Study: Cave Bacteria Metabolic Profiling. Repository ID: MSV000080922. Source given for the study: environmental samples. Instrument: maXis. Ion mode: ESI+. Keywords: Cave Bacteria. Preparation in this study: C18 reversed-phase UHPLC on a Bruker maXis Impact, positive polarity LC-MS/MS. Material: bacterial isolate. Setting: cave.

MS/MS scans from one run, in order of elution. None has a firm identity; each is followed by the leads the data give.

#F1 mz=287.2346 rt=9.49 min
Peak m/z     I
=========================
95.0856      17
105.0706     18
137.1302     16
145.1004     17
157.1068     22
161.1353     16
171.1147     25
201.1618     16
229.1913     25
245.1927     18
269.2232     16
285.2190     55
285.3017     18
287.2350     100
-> The ion is C20H31O+. A better scan would help confirm this.

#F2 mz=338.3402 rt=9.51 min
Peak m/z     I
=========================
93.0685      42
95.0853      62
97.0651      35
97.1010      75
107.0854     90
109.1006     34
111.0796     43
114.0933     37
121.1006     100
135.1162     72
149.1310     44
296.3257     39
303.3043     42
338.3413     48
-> C22H44NO+; most likely C22H43NO as [M+H]+. No structure assigned. Class: Fatty Acyls.
Fragment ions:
- 93.0685 C7H9+
- 95.0853 C7H11+
- 97.0651 C6H9O+
- 97.1010 C7H13+
- 107.0854 C8H11+
- 109.1006 C8H13+
- 111.0796 C7H11O+
- 114.0933 C6H12NO+
- 121.1006 C9H13+
- 135.1162 C10H15+
- 149.1310 C11H17+ (loss of C11H27NO)
- 303.3043 C22H39+ (loss of H2O + NH3)
- 338.3413 C22H44NO+ precursor

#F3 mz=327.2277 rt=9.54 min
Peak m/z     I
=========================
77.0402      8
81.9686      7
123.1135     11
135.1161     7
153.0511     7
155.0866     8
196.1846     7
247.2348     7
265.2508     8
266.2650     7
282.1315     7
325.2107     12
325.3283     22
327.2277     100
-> The ion is C20H32NaO2+. Another ion of the same compound would help confirm this.

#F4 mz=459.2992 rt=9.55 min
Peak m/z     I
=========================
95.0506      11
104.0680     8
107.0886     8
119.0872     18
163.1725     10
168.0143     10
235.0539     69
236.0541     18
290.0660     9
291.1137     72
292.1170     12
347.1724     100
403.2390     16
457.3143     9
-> Tentatively Bialamicol, C=CCc1cc(-c2cc(CC=C)c(O)c(CN(CC)CC)c2)cc(CN(CC)CC)c1O (C28H40N2O2, [M+Na]+). Class: Benzene and substituted derivatives.
Chance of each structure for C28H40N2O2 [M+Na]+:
- 0.61 Bialamicol, C=CCc1cc(-c2cc(CC=C)c(O)c(CN(CC)CC)c2)cc(CN(CC)CC)c1O
- 0.39 none of these
Fragment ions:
- 95.0506 C6H7O+
- 119.0872 C9H11+
- 291.1137 C16H16N2NaO2+ (loss of C12H24)
- 347.1724 C20H24N2NaO2+ (loss of C8H16)
- 403.2390 C24H32N2NaO2+ (loss of C4H8)

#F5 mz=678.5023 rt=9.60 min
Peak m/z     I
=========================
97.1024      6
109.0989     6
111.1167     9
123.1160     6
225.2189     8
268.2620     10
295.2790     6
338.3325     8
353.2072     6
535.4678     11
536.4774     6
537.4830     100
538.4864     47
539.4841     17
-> C36H73NO8P+; most likely C36H72NO8P as [M+H]+. No structure assigned.
Fragment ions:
- 97.1024 C7H13+
- 111.1167 C8H15+
- 123.1160 C9H15+
- 225.2189 C15H29O+
- 268.2620 C17H34NO+
- 536.4774 C30H67NO4P+ (loss of C6H6O4)

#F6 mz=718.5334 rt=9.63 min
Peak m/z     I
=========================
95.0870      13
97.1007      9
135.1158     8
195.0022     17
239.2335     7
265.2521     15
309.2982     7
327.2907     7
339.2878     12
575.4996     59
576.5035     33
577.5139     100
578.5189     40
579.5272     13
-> The ion is C39H77NO8P+. Class: Glycerophospholipids. A better scan would help confirm this.
Fragment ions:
- 95.0870 C7H11+
- 97.1007 C7H13+
- 135.1158 C10H15+
- 265.2521 C18H33O+
- 327.2907 C20H39O3+
- 339.2878 C21H39O3+

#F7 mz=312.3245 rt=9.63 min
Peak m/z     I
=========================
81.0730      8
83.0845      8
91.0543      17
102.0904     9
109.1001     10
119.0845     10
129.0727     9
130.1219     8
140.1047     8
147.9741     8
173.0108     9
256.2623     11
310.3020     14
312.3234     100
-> Ion formula probably C20H42NO+. A better scan would help confirm this.

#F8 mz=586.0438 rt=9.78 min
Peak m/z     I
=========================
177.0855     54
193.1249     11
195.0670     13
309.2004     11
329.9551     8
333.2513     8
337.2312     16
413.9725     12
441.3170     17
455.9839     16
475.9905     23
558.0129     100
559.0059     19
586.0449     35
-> Mass differences fit C2H4 to 558.0129. Candidate ion formulas, none certain: C15H23N3NaO16P2+ 0.08. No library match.

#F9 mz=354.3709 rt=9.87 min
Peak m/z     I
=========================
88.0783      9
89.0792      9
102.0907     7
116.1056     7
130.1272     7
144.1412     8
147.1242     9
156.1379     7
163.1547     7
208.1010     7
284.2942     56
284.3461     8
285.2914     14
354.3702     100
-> The ion is C23H48NO+. A better scan would help confirm this.

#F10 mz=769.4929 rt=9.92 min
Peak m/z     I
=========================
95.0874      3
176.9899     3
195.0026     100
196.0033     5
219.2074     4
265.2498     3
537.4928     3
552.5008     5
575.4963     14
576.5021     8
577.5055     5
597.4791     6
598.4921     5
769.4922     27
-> Ion formula probably C40H75NaO10P+.
Fragment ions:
- 195.0026 C3H9NaO6P+
- 769.4922 C40H75NaO10P+ precursor

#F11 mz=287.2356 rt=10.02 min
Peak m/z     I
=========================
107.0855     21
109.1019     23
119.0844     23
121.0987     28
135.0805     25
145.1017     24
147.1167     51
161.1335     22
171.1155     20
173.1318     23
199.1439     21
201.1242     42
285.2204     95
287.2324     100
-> Fragments with one fitting formula: 109.1019 C8H13+. No confident formula. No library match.

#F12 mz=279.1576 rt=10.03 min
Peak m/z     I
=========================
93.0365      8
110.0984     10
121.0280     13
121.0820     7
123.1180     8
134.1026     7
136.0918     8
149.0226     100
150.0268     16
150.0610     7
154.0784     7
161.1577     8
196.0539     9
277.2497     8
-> C16H23O4+; most likely C16H22O4 as [M+H]+. No structure assigned.
Chance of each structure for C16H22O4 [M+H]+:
- 0.25 Dibutyl phthalate, CCCCOC(=O)c1ccccc1C(=O)OCCCC
- 0.09 Octyl hydrogen phthalate, CCCCCCCCOC(=O)c1ccccc1C(=O)O
- 0.04 Diisobutyl phthalate, CC(C)COC(=O)c1ccccc1C(=O)OCC(C)C
- 0.62 none of these
Fragment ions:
- 121.0280 C7H5O2+ (loss of C9H18O2)
- 123.1180 C9H15+ (loss of C7H8O4)
- 149.0226 C8H5O3+ (loss of C8H18O)

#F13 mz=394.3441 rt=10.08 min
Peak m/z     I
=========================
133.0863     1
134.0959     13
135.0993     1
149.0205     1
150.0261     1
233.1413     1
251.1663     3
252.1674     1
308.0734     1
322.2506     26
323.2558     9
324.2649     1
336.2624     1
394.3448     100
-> Tentatively DODPA, CC(C)(C)CC(C)(C)c1ccc(Nc2ccc(C(C)(C)CC(C)(C)C)cc2)cc1 (C28H43N, [M+H]+). A better scan would help confirm this.
Chance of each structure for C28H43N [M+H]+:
- 0.59 DODPA, CC(C)(C)CC(C)(C)c1ccc(Nc2ccc(C(C)(C)CC(C)(C)C)cc2)cc1
- 0.06 CCC(C)CC(C)(C)c1ccc(Nc2ccc(C(C)(C)CC(C)(C)C)cc2)cc1
- 0.35 none of these
Fragment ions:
- 134.0959 C9H12N+
- 322.2506 C23H32N+ (loss of C5H12)
- 394.3448 C28H44N+ precursor

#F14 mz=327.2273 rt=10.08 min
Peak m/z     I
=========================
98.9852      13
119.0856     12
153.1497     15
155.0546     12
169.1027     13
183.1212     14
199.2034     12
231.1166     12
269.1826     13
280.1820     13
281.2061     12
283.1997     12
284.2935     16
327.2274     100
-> Ion formula probably C20H32NaO2+. Another ion of the same compound would help confirm this.

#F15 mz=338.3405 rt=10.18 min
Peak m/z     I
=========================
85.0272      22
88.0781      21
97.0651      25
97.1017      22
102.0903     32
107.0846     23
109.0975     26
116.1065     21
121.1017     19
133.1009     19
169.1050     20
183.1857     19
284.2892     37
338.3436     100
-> Ion formula probably C22H44NO+. The call may need more than this one scan. Much of the strong signal is not assigned to this ion.

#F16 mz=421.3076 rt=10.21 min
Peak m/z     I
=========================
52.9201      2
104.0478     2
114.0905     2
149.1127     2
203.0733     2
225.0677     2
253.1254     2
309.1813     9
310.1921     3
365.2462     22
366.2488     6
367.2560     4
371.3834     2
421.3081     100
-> Mass differences fit C4H8 to 365.2462. Candidate ion formulas, none certain: C24H41N2O4+ 0.10. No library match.

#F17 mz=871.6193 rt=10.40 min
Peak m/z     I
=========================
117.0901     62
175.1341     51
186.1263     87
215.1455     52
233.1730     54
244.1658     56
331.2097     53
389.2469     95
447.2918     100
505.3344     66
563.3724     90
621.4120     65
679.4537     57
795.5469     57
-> No confident formula. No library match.

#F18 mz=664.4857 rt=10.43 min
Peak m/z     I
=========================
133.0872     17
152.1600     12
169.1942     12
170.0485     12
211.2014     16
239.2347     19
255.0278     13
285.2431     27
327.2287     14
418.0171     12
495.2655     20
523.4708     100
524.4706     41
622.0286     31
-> Likely the lipid PE 30:0 (C35H70NO8P, [M+H]+). A better scan would help confirm this.
Fragment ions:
- 169.1942 C12H25+
- 239.2347 C16H31O+
- 285.2431 C17H33O3+
- 523.4708 C33H63O4+ (loss of C2H8NO4P)
- 524.4706 C32H62NO4+ (loss of C3H9O4P)

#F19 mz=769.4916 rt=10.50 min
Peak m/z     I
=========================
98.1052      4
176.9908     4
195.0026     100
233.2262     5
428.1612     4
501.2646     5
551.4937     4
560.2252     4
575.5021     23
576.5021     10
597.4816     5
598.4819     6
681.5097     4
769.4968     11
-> Ion formula probably C40H75NaO10P+.
Fragment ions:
- 195.0026 C3H9NaO6P+
- 769.4968 C40H75NaO10P+ precursor

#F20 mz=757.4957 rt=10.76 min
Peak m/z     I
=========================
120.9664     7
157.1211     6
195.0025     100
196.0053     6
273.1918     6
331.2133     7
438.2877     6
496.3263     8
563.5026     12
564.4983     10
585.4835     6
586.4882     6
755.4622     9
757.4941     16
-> C39H75NaO10P+; most likely C39H75O10P as [M+Na]+. No structure assigned.
Fragment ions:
- 157.1211 C9H17O2+
- 195.0025 C3H9NaO6P+
- 757.4941 C39H75NaO10P+ precursor

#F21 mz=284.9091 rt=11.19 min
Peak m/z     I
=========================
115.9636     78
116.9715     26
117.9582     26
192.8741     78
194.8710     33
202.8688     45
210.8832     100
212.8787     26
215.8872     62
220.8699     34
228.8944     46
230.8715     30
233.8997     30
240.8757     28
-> Likely inorganic or metal-containing ion.

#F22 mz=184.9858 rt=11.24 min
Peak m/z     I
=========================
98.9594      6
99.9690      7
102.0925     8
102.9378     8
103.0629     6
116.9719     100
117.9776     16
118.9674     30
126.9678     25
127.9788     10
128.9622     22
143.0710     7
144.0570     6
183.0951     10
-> Likely inorganic or metal-containing ion.

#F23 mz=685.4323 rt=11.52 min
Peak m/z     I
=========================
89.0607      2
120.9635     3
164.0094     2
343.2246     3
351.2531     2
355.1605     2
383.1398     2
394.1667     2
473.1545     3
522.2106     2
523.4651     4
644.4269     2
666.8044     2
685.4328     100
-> Ion formula probably C42H63NaO4P+. Another ion of the same compound would help confirm this.

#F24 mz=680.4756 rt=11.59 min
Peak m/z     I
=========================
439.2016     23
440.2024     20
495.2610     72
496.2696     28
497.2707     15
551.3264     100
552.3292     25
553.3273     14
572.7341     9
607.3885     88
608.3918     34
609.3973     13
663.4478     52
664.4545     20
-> Ion formula probably C42H67NO4P+.
Fragment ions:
- 439.2016 C26H32O4P+
- 440.2024 C25H31NO4P+
- 495.2610 C30H40O4P+ (loss of C12H27N)
- 551.3264 C34H48O4P+ (loss of C8H19N)
- 607.3885 C38H56O4P+ (loss of C4H11N)
- 663.4478 C42H64O4P+ (loss of NH3)
- 664.4545 C41H63NO4P+ (loss of CH4)

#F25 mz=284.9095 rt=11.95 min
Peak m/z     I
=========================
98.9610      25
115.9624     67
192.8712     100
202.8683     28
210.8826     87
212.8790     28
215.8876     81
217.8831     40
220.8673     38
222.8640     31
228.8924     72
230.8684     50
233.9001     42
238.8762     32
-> Likely inorganic or metal-containing ion. A better scan would help confirm this.

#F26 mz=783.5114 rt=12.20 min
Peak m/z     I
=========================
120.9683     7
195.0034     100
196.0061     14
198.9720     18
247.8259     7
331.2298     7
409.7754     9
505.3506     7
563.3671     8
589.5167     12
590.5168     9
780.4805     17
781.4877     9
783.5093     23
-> C41H77NaO10P+; most likely C41H77O10P as [M+Na]+. No structure assigned. Class: Glycerophospholipids.
Fragment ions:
- 120.9683 C2H2O4P+
- 331.2298 C21H31O3+
- 783.5093 C41H77NaO10P+ precursor

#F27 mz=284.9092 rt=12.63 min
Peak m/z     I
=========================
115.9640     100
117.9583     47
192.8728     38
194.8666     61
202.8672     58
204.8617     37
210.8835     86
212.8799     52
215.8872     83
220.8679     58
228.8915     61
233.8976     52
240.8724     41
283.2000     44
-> Likely inorganic or metal-containing ion.

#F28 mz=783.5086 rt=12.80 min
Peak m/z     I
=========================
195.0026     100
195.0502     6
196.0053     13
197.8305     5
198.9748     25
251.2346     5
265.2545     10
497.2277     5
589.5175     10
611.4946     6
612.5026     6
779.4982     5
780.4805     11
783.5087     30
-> C41H77NaO10P+; most likely C41H77O10P as [M+Na]+. No structure assigned.
Fragment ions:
- 195.0026 C3H9NaO6P+
- 195.0502 C6H11O7+
- 198.9748 C5H5NaO5P+
- 265.2545 C18H33O+
- 497.2277 C23H39NaO8P+
- 783.5087 C41H77NaO10P+ precursor

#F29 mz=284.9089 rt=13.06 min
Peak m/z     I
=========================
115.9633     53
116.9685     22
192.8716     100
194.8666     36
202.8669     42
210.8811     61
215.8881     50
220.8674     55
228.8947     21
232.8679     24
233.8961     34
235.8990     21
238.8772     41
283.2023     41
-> Likely inorganic or metal-containing ion. A better scan would help confirm this.
